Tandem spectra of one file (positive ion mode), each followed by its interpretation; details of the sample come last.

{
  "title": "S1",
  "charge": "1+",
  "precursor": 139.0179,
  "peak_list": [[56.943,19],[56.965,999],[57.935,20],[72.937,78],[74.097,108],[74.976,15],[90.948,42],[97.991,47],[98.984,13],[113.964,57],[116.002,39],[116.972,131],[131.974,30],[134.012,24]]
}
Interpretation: Likely inorganic or metal-containing ion. Elutes at 346 s.

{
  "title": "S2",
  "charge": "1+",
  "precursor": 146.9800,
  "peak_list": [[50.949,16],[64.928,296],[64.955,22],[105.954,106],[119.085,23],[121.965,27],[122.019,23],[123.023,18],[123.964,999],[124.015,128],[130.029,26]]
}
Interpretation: Likely inorganic or metal-containing ion. A better scan would help confirm this. Elutes at 322 s.

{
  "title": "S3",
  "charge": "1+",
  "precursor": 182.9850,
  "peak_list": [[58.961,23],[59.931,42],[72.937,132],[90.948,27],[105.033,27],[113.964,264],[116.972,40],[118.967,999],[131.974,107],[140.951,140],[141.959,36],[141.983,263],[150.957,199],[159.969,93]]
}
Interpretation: Likely inorganic or metal-containing ion. Elutes at 336 s.

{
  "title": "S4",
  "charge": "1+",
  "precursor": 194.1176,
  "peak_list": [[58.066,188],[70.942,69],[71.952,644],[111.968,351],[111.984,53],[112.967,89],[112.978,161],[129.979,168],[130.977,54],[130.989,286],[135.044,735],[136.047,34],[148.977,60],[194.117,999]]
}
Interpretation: Likely formula C11H16NO2 ([M]+, ion C11H16NO2+). Elutes at 342 s.

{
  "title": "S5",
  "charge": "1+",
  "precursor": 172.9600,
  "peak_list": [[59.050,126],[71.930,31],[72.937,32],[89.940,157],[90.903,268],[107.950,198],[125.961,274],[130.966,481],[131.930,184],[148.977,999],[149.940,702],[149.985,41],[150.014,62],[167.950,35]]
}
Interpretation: Likely inorganic or metal-containing ion. Elutes at 340 s.

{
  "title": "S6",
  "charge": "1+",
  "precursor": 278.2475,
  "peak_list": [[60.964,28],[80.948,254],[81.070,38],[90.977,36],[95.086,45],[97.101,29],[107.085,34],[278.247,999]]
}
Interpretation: Best ion formula, uncertain: C18H32NO+. A better scan would help confirm this. Elutes at 320 s.

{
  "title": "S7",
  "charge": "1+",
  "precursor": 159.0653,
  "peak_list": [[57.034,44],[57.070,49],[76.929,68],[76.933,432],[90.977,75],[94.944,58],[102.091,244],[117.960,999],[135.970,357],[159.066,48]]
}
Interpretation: Likely inorganic or metal-containing ion. Elutes at 326 s.

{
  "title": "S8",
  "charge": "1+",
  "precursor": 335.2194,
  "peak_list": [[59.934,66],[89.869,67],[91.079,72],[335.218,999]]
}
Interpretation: Best ion formula, uncertain: C18H32NaO4+. Elutes at 356 s.

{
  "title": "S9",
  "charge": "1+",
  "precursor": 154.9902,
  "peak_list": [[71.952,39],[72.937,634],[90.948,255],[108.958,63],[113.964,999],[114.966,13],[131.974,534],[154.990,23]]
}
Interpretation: Likely inorganic or metal-containing ion. Elutes at 353 s.

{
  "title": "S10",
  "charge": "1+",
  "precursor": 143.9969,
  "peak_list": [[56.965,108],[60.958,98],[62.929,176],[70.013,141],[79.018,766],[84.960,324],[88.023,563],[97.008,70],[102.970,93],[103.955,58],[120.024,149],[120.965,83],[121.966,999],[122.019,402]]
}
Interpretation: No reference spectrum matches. No confident formula. Elutes at 316 s.

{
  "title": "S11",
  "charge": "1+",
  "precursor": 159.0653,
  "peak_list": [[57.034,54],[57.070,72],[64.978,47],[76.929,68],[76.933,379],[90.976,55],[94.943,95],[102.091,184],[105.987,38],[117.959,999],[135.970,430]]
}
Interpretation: Likely inorganic or metal-containing ion. Elutes at 356 s.

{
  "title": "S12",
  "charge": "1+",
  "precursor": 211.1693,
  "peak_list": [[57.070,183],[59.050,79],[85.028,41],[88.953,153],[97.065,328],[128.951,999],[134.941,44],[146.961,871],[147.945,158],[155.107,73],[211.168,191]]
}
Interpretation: Ion formula C13H23O2+; adduct and structure open. A better scan would help confirm this. Much of the strong signal is not assigned to this ion. Elutes at 344 s.

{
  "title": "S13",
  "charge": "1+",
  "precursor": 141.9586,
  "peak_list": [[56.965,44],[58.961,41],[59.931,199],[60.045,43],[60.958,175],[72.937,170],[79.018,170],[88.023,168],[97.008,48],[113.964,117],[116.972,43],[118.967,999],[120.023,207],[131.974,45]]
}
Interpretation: Likely inorganic or metal-containing ion. Elutes at 333 s.

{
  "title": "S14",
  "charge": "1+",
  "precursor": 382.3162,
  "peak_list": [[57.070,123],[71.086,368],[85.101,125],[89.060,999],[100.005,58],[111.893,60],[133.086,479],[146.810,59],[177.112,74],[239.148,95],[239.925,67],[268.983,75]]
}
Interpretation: [M+NH4]+ of C19H40O6; a weak lead is 3,6,9,12,15-Pentaoxatetracosan-1-ol, CCCCCCCCCOCCOCCOCCOCCOCCO or something close to it. Elutes at 354 s.
Possible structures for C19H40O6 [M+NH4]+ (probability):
- 3,6,9,12,15-Pentaoxatetracosan-1-ol, CCCCCCCCCOCCOCCOCCOCCOCCO: 37%
- CCC(C)CCCCCOCCOCCOCCOCCOCCO: 7%
- CCCCCCC(C)COCCOCCOCCOCCOCCO: 7%
- CCCC(C)CCCCOCCOCCOCCOCCOCCO: 5%
- CCCCCC(C)CCOCCOCCOCCOCCOCCO: 5%
- not listed: 39%
Fragment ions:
- m/z 57.070 C4H9+
- m/z 71.086 C5H11+
- m/z 85.101 C6H13+
- m/z 89.060 C4H9O2+
- m/z 133.086 C6H13O3+
- m/z 177.112 C8H17O4+
- m/z 239.148 C10H23O6+ (loss of C9H21N)

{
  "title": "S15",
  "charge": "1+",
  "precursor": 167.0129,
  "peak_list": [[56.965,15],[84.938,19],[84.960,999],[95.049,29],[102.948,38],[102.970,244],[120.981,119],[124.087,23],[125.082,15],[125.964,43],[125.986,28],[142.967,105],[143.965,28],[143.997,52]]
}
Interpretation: Likely inorganic or metal-containing ion. Elutes at 338 s.

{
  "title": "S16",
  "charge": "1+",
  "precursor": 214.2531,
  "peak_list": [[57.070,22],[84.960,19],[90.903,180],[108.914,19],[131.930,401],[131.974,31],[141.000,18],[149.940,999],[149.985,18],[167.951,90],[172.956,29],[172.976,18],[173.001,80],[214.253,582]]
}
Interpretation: Best ion formula, uncertain: C14H32N+. Much of the strong signal is not assigned to this ion. Elutes at 326 s.

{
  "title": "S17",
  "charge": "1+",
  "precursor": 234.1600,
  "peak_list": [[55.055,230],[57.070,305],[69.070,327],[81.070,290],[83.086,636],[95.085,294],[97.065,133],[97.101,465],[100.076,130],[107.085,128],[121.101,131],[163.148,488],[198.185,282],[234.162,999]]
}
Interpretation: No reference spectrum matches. Formula candidates: C13H20N3O+ (score 0.47, explains 87%). Elutes at 340 s.

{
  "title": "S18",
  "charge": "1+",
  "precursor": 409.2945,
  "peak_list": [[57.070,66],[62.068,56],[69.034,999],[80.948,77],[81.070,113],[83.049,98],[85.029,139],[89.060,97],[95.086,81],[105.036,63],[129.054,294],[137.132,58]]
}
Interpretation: Ion formula C24H41O5+; adduct and structure open. A better scan would help confirm this. Elutes at 355 s.
Possible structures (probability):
- CCCCCC=CCC=CCCCCCCCC(=O)OC1COC2C(O)COC12 as [M+H]+: 34%
- CCCCCCC(O)CC=CCCCCCCCC(=O)OC1COC2C(O)COC12 as [M+H-H2O]+: 3%
- CCCCCC=CCC=CCCCCCCCC(=O)OCC(O)C1OCC(O)C1O as [M+H-H2O]+: 3%
- not listed: 60%
Fragment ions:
- m/z 57.070 C4H9+
- m/z 69.034 C4H5O+
- m/z 81.070 C6H9+
- m/z 83.049 C5H7O+
- m/z 85.029 C4H5O2+
- m/z 95.086 C7H11+
- m/z 129.054 C6H9O3+
- m/z 137.132 C10H17+

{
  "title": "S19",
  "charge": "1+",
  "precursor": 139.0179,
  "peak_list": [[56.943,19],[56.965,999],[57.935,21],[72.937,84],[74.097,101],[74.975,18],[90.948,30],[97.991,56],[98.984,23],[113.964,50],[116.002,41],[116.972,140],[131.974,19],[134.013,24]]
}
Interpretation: Likely inorganic or metal-containing ion. Elutes at 315 s.

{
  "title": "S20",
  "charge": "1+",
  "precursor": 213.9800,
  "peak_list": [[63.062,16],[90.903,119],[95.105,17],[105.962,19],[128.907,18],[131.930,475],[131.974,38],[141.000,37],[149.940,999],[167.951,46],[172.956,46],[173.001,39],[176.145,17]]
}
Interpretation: Likely inorganic or metal-containing ion. Elutes at 339 s.

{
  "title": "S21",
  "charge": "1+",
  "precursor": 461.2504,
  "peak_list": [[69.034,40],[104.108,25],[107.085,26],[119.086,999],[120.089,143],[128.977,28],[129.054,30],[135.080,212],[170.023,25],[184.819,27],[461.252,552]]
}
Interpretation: Best ion formula, uncertain: C24H38NaO7+. A better scan would help confirm this. Elutes at 331 s.
Fragment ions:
- m/z 69.034 C4H5O+
- m/z 119.086 C9H11+
- m/z 135.080 C9H11O+
- m/z 461.252 C24H38NaO7+ (precursor)

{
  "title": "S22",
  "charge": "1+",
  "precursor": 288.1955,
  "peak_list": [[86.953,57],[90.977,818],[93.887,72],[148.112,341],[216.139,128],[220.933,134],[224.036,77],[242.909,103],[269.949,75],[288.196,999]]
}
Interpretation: Best ion formula, uncertain: C18H26NO2+. A better scan would help confirm this. Elutes at 331 s.

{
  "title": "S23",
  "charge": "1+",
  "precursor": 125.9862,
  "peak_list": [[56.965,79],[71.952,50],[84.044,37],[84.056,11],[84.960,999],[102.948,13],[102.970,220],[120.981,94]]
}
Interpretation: Reads as calcium adduct ion (CaC3H4NO2+). Elutes at 354 s.

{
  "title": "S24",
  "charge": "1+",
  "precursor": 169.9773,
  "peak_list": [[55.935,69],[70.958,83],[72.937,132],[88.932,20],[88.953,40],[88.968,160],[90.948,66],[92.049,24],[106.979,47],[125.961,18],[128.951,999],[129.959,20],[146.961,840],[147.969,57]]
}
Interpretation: Likely inorganic or metal-containing ion. Elutes at 349 s.

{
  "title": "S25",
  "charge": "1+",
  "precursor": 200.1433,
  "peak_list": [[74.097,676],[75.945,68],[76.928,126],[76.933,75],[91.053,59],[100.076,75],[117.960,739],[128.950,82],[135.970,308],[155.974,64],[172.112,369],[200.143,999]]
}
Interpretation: Ion formula C14H18N+; adduct and structure open. A better scan would help confirm this. Elutes at 338 s.

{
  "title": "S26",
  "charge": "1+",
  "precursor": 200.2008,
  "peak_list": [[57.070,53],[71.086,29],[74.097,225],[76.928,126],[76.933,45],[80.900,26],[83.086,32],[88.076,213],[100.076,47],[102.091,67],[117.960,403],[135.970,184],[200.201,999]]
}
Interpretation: Likely formula C12H25NO ([M+H]+, ion C12H26NO+). Elutes at 357 s.

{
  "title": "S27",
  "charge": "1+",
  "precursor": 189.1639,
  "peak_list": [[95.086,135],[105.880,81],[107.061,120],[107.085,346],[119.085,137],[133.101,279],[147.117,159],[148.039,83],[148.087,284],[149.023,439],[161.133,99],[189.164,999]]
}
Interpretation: Ion formula C14H21+; adduct and structure open. A better scan would help confirm this. Elutes at 331 s.

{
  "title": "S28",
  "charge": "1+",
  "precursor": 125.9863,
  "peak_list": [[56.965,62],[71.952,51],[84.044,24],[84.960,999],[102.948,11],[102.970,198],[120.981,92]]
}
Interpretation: Reads as calcium adduct ion (CaC3H4NO2+). Elutes at 323 s.

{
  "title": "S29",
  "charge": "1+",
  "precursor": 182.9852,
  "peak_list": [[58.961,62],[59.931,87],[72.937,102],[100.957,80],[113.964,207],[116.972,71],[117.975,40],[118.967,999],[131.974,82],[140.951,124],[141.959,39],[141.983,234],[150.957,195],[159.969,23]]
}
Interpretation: Likely inorganic or metal-containing ion. Elutes at 366 s.

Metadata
Acquired on: Q Exactive
Method: C18 positive mode Q Exactive
Run type: blank
Data set: ONR Primary - Human-Plasma
Repository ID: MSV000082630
